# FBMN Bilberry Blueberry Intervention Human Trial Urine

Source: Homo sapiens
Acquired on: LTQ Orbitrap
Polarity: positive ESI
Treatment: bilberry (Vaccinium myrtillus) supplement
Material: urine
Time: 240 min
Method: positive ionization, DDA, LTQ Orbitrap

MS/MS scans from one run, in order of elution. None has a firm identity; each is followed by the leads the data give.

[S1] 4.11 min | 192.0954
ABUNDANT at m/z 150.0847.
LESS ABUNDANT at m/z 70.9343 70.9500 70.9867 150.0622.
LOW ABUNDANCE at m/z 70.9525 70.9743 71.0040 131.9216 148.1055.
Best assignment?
Mass differences fit C2H2O to 150.0847. No formula scored well. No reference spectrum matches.

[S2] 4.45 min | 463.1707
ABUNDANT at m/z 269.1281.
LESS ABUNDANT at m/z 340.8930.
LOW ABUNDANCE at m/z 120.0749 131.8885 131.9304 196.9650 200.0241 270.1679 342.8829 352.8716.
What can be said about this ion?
Ion formula probably C22H27N2O9+.

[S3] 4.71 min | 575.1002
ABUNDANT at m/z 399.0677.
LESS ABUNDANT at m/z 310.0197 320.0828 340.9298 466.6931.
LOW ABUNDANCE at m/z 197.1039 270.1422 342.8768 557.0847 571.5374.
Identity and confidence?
Mass differences fit C6H8O6 to 399.0677. Ion formula probably C24H24NaO15+.

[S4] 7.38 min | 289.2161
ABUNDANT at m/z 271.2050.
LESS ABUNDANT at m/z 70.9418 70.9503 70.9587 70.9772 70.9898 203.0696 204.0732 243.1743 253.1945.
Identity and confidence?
Mass differences fit H2O to 271.2050, 2 H2O to 253.1945, C2H6O to 243.1743. Likely formula C19H28O2 ([M+H]+, ion C19H29O2+). Much of the strong signal is not assigned to this ion.

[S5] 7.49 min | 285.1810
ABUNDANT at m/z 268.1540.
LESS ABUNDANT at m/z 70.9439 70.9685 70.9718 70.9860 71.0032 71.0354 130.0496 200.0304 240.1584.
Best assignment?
Mass differences fit NH3 to 268.1540, CH3NO to 240.1584. Ion formula probably C14H25N2O4+. Much of the strong signal is not assigned to this ion.
